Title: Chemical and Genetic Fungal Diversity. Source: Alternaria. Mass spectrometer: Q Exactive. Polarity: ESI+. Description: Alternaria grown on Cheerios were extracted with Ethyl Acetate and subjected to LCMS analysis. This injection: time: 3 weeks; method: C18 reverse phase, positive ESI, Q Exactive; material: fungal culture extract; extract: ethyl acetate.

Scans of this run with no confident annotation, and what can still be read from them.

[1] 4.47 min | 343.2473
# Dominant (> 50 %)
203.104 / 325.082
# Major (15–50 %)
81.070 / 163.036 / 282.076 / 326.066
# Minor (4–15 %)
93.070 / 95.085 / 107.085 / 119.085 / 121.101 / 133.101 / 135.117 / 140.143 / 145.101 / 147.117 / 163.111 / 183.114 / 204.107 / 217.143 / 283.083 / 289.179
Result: Composition C19H35O5+; not identified further. A better scan would help confirm this.

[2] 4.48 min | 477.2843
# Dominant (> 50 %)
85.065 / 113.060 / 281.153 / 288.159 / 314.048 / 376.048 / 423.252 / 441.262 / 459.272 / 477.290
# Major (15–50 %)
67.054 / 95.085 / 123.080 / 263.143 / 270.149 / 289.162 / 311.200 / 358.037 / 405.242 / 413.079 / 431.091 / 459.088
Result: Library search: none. No formula scored well. Neutral losses: 2 H2O to 441.262, 3 H2O to 423.252. By mass alone: 123.080 C8H11O+, 113.060 C6H9O2+, 95.085 C7H11+, 85.065 C5H9O+, 67.054 C5H7+.

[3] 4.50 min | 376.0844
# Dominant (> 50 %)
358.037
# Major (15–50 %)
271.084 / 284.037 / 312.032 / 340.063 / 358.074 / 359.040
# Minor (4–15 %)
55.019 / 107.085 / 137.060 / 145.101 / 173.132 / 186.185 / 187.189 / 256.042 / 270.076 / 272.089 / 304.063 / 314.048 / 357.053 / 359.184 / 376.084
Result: Ion formula probably C12H19NNaO11+. A better scan would help confirm this.

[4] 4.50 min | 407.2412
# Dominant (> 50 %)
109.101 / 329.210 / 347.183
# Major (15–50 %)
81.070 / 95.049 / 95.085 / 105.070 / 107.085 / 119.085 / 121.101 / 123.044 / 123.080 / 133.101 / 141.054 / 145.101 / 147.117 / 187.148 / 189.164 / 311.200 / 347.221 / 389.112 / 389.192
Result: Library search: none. No formula scored well. By mass alone: 147.117 C11H15+, 145.101 C11H13+, 141.054 C7H9O3+, 133.101 C10H13+, 123.080 C8H11O+, 123.044 C7H7O2+, 119.085 C9H11+, 109.101 C8H13+, 107.085 C8H11+, 105.070 C8H9+, 95.085 C7H11+, 95.049 C6H7O+, 81.070 C6H9+.

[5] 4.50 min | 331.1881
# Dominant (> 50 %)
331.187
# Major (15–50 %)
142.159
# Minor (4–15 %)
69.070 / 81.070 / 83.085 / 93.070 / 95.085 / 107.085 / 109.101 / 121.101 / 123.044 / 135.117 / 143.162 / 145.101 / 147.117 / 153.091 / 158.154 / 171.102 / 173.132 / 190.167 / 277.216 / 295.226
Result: Ion formula probably C18H28NaO4+. A better scan would help confirm this. Estimated probability 0.80.
Assigned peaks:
- 69.070 C5H9+
- 81.070 C6H9+
- 83.085 C6H11+
- 93.070 C7H9+
- 95.085 C7H11+
- 107.085 C8H11+
- 109.101 C8H13+
- 123.044 C7H7O2+
- 135.117 C10H15+
- 145.101 C11H13+
- 147.117 C11H15+
- 153.091 C9H13O2+
- 171.102 C9H15O3+
- 173.132 C13H17+
- 331.187 C18H28NaO4+ precursor

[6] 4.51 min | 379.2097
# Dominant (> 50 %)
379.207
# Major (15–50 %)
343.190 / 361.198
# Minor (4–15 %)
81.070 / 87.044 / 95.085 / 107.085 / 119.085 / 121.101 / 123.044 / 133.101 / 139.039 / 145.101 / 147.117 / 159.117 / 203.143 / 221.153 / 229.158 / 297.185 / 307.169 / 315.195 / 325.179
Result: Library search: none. No formula scored well. Neutral losses: H2O to 361.198, 2 H2O to 343.190, 3 H2O to 325.179, CH2O2 + H2O to 315.195. By mass alone: 159.117 C12H15+, 147.117 C11H15+, 145.101 C11H13+, 139.039 C7H7O3+, 133.101 C10H13+, 123.044 C7H7O2+, 119.085 C9H11+, 107.085 C8H11+, 95.085 C7H11+, 87.044 C4H7O2+, 81.070 C6H9+.

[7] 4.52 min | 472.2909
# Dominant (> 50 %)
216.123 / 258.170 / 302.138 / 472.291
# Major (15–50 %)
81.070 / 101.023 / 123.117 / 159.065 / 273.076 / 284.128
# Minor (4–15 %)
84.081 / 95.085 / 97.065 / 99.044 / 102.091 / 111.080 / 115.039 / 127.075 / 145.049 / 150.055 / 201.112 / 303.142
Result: Ion formula probably C24H42NO8+. A better scan would help confirm this. Estimated probability 0.73.
Assigned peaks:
- 81.070 C6H9+
- 84.081 C5H10N+
- 95.085 C7H11+
- 97.065 C6H9O+
- 99.044 C5H7O2+
- 101.023 C4H5O3+
- 102.091 C5H12NO+
- 111.080 C7H11O+
- 115.039 C5H7O3+
- 123.117 C9H15+
- 127.075 C7H11O2+
- 145.049 C6H9O4+
- 150.055 C8H8NO2+
- 159.065 C7H11O4+
- 201.112 C10H17O4+
- 216.123 C10H18NO4+
- 258.170 C13H24NO4+
- 472.291 C24H42NO8+ precursor

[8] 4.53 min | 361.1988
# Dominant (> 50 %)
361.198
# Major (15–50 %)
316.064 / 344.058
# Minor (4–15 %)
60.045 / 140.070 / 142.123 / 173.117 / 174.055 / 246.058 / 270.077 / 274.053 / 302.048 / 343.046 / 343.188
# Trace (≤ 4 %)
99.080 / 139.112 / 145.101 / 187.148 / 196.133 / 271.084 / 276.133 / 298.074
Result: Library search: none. No formula scored well. Neutral losses: H2O to 343.188. By mass alone: 173.117 C9H17O3+, 145.101 C11H13+, 142.123 C8H16NO+, 140.070 C7H10NO2+, 139.112 C9H15O+, 99.080 C6H11O+, 60.045 C2H6NO+.

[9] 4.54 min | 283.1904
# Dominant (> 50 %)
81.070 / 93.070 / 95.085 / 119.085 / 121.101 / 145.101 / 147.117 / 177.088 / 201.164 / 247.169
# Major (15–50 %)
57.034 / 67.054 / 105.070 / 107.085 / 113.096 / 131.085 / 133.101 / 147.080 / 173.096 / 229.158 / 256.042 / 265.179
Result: C16H27O4+; most likely C16H26O4 as [M+H]+. No structure assigned. Estimated probability 0.84.
Assigned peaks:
- 57.034 C3H5O+
- 67.054 C5H7+
- 81.070 C6H9+
- 93.070 C7H9+
- 95.085 C7H11+
- 105.070 C8H9+
- 107.085 C8H11+
- 113.096 C7H13O+
- 119.085 C9H11+
- 131.085 C10H11+
- 133.101 C10H13+
- 145.101 C11H13+
- 147.080 C10H11O+
- 147.117 C11H15+
- 201.164 C15H21+ (CH6O4 lost)
- 229.158 C16H21O+ (3 H2O lost)
- 247.169 C16H23O2+ (2 H2O lost)
- 265.179 C16H25O3+ (H2O lost)

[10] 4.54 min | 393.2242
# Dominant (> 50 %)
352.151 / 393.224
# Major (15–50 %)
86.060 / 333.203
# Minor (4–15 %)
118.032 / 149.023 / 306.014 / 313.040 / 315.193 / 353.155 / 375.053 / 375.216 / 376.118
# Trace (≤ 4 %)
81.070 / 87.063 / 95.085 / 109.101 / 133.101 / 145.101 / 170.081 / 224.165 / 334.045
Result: C20H34NaO6+; most likely C20H34O6 as [M+Na]+. No structure assigned.

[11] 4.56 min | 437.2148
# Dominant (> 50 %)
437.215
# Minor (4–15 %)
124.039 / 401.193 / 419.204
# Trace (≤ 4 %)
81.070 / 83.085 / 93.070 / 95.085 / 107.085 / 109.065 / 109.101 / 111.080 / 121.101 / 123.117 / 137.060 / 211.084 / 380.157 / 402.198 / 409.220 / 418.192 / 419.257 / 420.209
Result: Ion formula probably C21H34NaO8+. A better scan would help confirm this. Estimated probability 0.80.
Assigned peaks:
- 81.070 C6H9+
- 83.085 C6H11+
- 93.070 C7H9+
- 95.085 C7H11+
- 107.085 C8H11+
- 109.065 C7H9O+
- 109.101 C8H13+
- 111.080 C7H11O+
- 123.117 C9H15+
- 137.060 C8H9O2+
- 409.220 C20H34NaO7+ (CO lost)
- 419.204 C21H32NaO7+ (H2O lost)
- 437.215 C21H34NaO8+ precursor

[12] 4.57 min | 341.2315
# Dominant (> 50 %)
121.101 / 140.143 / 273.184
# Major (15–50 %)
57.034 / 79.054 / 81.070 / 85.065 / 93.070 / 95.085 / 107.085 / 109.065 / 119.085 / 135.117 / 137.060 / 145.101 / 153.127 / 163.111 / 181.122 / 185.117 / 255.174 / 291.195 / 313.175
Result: Ion formula probably C19H33O5+. Estimated probability 0.59.
Assigned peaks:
- 57.034 C3H5O+
- 79.054 C6H7+
- 81.070 C6H9+
- 85.065 C5H9O+
- 93.070 C7H9+
- 95.085 C7H11+
- 107.085 C8H11+
- 109.065 C7H9O+
- 119.085 C9H11+
- 135.117 C10H15+
- 137.060 C8H9O2+
- 145.101 C11H13+
- 153.127 C10H17O+
- 163.111 C11H15O+
- 181.122 C11H17O2+
- 185.117 C10H17O3+
- 255.174 C18H23O+ (CH10O4 lost)
- 273.184 C18H25O2+ (CH8O3 lost)
- 291.195 C18H27O3+ (CH6O2 lost)

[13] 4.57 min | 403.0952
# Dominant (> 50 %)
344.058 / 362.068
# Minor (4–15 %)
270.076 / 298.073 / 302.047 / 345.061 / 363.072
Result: Probably not a sample metabolite as such: iron adduct ion, FeC18H23N2O5+. Estimated probability 0.65.

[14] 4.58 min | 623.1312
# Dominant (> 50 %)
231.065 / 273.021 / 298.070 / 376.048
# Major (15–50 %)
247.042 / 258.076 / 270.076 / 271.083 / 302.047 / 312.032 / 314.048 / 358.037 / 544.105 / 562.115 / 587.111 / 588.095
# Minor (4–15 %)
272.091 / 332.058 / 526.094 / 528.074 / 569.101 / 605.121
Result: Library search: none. No formula scored well. Neutral losses: H2O to 605.121, H2O + NH3 to 588.095, 2 H2O to 587.111.

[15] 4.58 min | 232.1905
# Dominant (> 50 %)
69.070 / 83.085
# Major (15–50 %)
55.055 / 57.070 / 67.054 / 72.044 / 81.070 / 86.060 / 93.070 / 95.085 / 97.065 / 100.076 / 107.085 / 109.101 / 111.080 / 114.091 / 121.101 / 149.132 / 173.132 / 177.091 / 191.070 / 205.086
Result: C12H26NO3+; most likely C12H25NO3 as [M+H]+. No structure assigned. Estimated probability 0.78.
Assigned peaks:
- 55.055 C4H7+
- 57.070 C4H9+
- 67.054 C5H7+
- 69.070 C5H9+
- 72.044 C3H6NO+
- 81.070 C6H9+
- 83.085 C6H11+
- 86.060 C4H8NO+
- 93.070 C7H9+
- 95.085 C7H11+
- 97.065 C6H9O+
- 100.076 C5H10NO+
- 107.085 C8H11+
- 109.101 C8H13+
- 111.080 C7H11O+
- 114.091 C6H12NO+
- 149.132 C11H17+ (CH9NO3 lost)

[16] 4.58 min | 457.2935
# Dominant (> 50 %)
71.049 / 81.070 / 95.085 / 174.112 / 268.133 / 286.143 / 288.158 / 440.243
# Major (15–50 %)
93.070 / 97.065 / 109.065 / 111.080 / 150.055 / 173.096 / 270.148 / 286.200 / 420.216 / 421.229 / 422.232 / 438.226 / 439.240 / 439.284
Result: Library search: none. No formula scored well. Neutral losses: H2O to 439.284. By mass alone: 174.112 C8H16NO3+, 111.080 C7H11O+, 109.065 C7H9O+, 97.065 C6H9O+, 95.085 C7H11+, 93.070 C7H9+, 81.070 C6H9+, 71.049 C4H7O+.

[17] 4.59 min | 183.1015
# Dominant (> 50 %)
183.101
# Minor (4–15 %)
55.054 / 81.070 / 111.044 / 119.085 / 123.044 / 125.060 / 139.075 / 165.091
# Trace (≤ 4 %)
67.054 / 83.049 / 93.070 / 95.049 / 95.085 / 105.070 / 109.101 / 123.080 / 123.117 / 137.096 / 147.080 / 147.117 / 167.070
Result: C10H15O3+; most likely C10H14O3 as [M+H]+. No structure assigned. Estimated probability 0.84.
Assigned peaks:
- 55.054 C4H7+
- 67.054 C5H7+
- 81.070 C6H9+
- 83.049 C5H7O+
- 93.070 C7H9+ (C3H6O3 lost)
- 95.049 C6H7O+ (C4H8O2 lost)
- 95.085 C7H11+ (C3H4O3 lost)
- 105.070 C8H9+ (C2H6O3 lost)
- 109.101 C8H13+ (C2H2O3 lost)
- 111.044 C6H7O2+ (C4H8O lost)
- 119.085 C9H11+ (CH2O2 + H2O lost)
- 123.044 C7H7O2+ (C3H8O lost)
- 123.080 C8H11O+ (C2H4O2 lost)
- 125.060 C7H9O2+ (C3H6O lost)
- 137.096 C9H13O+ (CH2O2 lost)
- 139.075 C8H11O2+ (C2H4O lost)
- 147.080 C10H11O+ (2 H2O lost)
- 165.091 C10H13O2+ (H2O lost)
- 167.070 C9H11O3+ (CH4 lost)
- 183.101 C10H15O3+ precursor

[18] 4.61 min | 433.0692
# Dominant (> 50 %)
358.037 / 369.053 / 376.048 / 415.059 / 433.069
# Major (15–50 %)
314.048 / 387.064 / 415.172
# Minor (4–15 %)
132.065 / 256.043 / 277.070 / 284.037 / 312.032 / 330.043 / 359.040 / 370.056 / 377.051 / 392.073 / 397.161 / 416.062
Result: Probably not a sample metabolite as such: iron adduct ion, FeC18H21N2O7+. Estimated probability 0.57.

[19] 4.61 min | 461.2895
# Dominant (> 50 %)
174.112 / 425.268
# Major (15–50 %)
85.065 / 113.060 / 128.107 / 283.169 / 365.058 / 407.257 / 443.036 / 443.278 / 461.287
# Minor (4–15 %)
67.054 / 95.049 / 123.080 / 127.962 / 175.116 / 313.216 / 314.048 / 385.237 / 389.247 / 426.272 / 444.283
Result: C27H41O6+; most likely C27H40O6 as [M+H]+. No structure assigned. A better scan would help confirm this. Estimated probability 0.84.
Assigned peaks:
- 67.054 C5H7+
- 85.065 C5H9O+
- 95.049 C6H7O+
- 113.060 C6H9O2+
- 123.080 C8H11O+
- 283.169 C19H23O2+
- 313.216 C21H29O2+
- 385.237 C24H33O4+ (C3H8O2 lost)
- 389.247 C27H33O2+ (H8O4 lost)
- 407.257 C27H35O3+ (3 H2O lost)
- 425.268 C27H37O4+ (2 H2O lost)
- 443.278 C27H39O5+ (H2O lost)
- 461.287 C27H41O6+ precursor

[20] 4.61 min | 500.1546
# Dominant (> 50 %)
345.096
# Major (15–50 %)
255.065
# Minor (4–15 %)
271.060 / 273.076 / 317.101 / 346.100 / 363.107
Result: Ion formula probably C25H26NO10+. Estimated probability 0.63.
Assigned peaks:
- 255.065 C15H11O4+
- 271.060 C15H11O5+
- 273.076 C15H13O5+
- 317.101 C17H17O6+
- 345.096 C18H17O7+
- 363.107 C18H19O8+

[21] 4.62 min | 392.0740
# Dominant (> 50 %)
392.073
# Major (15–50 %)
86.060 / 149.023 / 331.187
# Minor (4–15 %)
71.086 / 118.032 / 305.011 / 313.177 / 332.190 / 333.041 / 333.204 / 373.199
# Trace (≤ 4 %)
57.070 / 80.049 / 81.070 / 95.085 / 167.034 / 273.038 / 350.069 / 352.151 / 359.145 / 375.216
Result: Composition C19H15NNaO7+; not identified further. This ion alone may not settle the call.

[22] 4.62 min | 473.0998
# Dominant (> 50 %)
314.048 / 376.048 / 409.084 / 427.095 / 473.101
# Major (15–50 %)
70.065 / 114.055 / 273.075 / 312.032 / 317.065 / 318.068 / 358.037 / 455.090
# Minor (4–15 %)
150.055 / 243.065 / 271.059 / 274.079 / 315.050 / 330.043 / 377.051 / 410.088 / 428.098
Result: C22H21N2O8S+; most likely C22H20N2O8S as [M+H]+. No structure assigned. Estimated probability 0.79.
Assigned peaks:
- 70.065 C4H8N+
- 114.055 C5H8NO2+
- 150.055 C8H8NO2+
- 312.032 C16H10NO4S+
- 314.048 C16H12NO4S+
- 317.065 C16H13O7+
- 330.043 C16H12NO5S+
- 358.037 C17H12NO6S+
- 376.048 C17H14NO7S+ (C5H7NO lost)
- 409.084 C21H17N2O5S+ (CH2O2 + H2O lost)
- 427.095 C21H19N2O6S+ (CH2O2 lost)
- 455.090 C22H19N2O7S+ (H2O lost)
- 473.101 C22H21N2O8S+ precursor
